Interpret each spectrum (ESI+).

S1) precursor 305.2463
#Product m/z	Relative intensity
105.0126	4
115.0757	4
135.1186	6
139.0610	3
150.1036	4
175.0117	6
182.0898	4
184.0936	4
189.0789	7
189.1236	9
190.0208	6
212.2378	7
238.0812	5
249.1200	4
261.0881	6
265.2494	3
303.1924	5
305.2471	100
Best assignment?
Best ion formula, uncertain: C20H33O2+. A better scan would help confirm this. Retention 7.6 min.

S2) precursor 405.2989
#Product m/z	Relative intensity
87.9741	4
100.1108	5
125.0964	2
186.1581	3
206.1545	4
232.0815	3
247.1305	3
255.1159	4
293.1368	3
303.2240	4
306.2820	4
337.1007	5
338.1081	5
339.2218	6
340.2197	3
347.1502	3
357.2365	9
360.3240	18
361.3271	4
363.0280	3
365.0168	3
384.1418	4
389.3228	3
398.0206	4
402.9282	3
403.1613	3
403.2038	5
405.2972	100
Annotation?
By mass alone: 100.1108 C6H14N+. Retention 7.6 min.

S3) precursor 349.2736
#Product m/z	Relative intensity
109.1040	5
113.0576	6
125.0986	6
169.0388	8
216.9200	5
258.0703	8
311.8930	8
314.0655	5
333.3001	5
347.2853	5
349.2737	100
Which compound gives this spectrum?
Best ion formula, uncertain: C22H37O3+. A better scan would help confirm this. Retention 7.6 min.

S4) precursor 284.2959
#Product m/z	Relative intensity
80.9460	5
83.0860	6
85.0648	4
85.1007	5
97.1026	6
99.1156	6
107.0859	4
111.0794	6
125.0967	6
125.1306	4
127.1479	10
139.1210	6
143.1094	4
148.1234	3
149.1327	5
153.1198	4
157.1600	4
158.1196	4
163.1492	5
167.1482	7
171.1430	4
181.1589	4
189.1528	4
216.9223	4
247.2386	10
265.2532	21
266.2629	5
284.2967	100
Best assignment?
Best ion formula, uncertain: C18H38NO+. Retention 7.6 min.

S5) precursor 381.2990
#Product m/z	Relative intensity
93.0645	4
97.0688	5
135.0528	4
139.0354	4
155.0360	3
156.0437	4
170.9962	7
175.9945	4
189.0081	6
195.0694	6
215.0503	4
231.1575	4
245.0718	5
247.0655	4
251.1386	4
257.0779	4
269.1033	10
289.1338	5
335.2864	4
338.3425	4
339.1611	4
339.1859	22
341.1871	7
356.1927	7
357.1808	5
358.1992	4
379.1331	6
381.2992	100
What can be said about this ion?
Best ion formula, uncertain: C23H41O4+. A better scan would help confirm this. Retention 7.7 min.

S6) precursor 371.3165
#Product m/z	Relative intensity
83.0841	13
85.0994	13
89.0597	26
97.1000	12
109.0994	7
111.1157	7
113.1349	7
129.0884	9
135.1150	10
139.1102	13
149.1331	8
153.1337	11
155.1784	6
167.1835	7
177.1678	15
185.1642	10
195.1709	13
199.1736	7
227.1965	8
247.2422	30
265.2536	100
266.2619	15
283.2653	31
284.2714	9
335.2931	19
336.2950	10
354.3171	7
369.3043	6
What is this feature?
The ion is C22H43O4+. A better scan would help confirm this. (p = 0.92). Retention 7.7 min.
Fragment ions: 335.2931 C22H39O2+ loss of 2 H2O; 283.2653 C18H35O2+ loss of C4H8O2; 265.2536 C18H33O+; 155.1784 C11H23+; 149.1331 C11H17+; 111.1157 C8H15+; 97.1000 C7H13+

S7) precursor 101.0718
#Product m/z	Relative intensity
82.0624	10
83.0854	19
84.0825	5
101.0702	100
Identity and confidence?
Best ion formula, uncertain: C4H9N2O+. A better scan would help confirm this. Retention 7.7 min.

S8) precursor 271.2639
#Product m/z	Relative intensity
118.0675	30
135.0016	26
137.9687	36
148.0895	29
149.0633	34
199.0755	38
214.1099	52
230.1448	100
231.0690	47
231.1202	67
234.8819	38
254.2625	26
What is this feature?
Best ion formula, uncertain: C17H35O2+. A better scan would help confirm this. Retention 7.8 min.

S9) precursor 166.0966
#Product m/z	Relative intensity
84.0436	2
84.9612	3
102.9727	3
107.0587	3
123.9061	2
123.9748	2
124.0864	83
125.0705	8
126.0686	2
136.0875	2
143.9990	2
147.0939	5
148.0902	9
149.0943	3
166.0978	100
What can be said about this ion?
C8H12N3O+; most likely C8H11N3O as [M+H]+. No structure assigned. (p = 0.88). Retention 7.9 min.
Fragment ions: 166.0978 C8H12N3O+ precursor; 125.0705 C6H9N2O+ loss of C2H3N; 124.0864 C6H10N3+ loss of C2H2O
Ranked candidates for C8H11N3O [M+H]+: 8% CC(=O)Nc1ccc(C)c(N)n1 (in silico); 4% CC(=O)Nc1cc(C)cc(N)n1 (in silico); 3% CC(=O)Nc1nc(N)ccc1C (in silico); 85% something else

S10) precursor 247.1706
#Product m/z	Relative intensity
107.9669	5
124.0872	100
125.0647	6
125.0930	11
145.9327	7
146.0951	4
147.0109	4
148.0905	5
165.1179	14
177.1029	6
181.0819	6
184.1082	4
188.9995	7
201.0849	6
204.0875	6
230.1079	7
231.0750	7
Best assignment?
Best ion formula, uncertain: C16H23O2+. A better scan would help confirm this. (p = 0.77). Retention 7.9 min.

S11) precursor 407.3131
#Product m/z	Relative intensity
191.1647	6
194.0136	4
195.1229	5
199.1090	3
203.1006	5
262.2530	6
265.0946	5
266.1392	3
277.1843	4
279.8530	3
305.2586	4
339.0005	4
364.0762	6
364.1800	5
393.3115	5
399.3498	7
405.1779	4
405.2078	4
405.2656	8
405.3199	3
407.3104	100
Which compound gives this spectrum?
Best ion formula, uncertain: C23H44NaO4+. This ion alone may not settle the call. Retention 7.9 min.

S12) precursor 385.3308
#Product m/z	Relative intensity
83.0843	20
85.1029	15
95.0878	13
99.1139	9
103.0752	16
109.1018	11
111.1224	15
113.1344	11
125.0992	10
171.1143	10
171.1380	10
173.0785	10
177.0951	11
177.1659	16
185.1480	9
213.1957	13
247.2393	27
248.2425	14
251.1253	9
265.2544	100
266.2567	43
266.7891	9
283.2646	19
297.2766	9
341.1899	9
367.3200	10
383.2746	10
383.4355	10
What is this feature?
Tentatively the lipid MG 20:1 (C23H44O4, [M+H]+). Retention 7.9 min.

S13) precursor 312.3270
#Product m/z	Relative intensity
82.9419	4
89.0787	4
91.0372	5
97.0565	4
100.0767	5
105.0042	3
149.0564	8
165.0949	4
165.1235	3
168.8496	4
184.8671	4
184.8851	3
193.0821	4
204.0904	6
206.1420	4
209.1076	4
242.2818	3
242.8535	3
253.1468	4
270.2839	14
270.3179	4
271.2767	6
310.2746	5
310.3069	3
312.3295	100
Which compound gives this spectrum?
Losses from the precursor: C2H2O to 270.3179. By mass alone: 100.0767 C5H10NO+. Retention 7.9 min.

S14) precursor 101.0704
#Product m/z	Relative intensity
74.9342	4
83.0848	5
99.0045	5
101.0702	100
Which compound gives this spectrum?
Best ion formula, uncertain: C4H9N2O+. A better scan would help confirm this. Retention 8.0 min.

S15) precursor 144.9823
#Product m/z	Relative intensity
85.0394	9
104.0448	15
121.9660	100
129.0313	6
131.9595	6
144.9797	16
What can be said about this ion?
Reads as inorganic or metal-containing ion. (p = 0.80). Retention 8.0 min.

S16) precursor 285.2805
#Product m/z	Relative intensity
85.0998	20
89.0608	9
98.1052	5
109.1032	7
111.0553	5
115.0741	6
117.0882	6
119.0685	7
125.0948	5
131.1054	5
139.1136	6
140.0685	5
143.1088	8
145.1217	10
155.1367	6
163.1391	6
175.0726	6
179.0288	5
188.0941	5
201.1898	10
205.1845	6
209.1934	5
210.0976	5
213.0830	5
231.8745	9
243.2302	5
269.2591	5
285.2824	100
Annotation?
By mass alone: 89.0608 C4H9O2+. Commonly read as 89.0608 (polyethylene glycol unit), though other structures fit. Retention 8.0 min.

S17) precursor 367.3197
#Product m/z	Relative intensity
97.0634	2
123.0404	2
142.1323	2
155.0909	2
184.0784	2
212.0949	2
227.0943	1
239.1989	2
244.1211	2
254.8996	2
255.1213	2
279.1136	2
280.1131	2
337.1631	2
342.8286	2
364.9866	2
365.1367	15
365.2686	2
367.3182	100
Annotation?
Best ion formula, uncertain: C23H43O3+. A better scan would help confirm this. Retention 8.0 min.

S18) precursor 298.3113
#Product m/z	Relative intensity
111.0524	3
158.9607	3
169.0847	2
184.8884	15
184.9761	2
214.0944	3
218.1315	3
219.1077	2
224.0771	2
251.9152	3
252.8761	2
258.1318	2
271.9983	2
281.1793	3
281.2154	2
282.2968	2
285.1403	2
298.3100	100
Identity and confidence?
Best ion formula, uncertain: C19H40NO+. Retention 8.1 min.

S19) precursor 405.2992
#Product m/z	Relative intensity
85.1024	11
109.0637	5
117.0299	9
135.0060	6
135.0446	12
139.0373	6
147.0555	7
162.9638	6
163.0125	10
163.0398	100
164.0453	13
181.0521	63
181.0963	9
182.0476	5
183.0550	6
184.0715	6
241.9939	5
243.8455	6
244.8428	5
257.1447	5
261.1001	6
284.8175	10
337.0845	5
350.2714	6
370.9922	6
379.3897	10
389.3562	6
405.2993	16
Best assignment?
C25H41O4+; most likely C25H40O4 as [M+H]+. No structure assigned. (p = 0.80). Retention 8.1 min.
Fragment ions: 405.2993 C25H41O4+ precursor; 163.0398 C9H7O3+; 135.0446 C8H7O2+; 109.0637 C7H9O+; 85.1024 C6H13+
Ranked candidates for C25H40O4 [M+H]+: 13% hexadecyl 3-(3,4-dihydroxyphenyl)prop-2-enoate, CCCCCCCCCCCCCCCCOC(=O)C=Cc1ccc(O)c(O)c1; 10% 2-hexadecoxycarbonyl-5-methylbenzoic acid, CCCCCCCCCCCCCCCCOC(=O)c1ccc(C)cc1C(=O)O; 8% bis(2-methylheptan-3-yl) 4-methylbenzene-1,2-dicarboxylate, CCCCC(OC(=O)c1ccc(C)cc1C(=O)OC(CCCC)C(C)C)C(C)C; 3% dioctyl 4-methylbenzene-1,2-dicarboxylate, CCCCCCCCOC(=O)c1ccc(C)cc1C(=O)OCCCCCCCC; 3% dioctyl 3-methylbenzene-1,2-dicarboxylate, CCCCCCCCOC(=O)c1cccc(C)c1C(=O)OCCCCCCCC; 63% something else

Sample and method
Organism or sample type: Homo sapiens
Mass spectrometer: impact
Preparation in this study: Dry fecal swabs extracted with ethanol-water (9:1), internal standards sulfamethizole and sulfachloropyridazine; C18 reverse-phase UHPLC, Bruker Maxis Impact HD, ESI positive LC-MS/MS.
Clinical group: healthy
Extract: ethanol-water (9:1)
Method: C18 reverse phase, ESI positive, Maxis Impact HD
Material: feces
Time: day 24
Dataset: Malawi Legume Study
MassIVE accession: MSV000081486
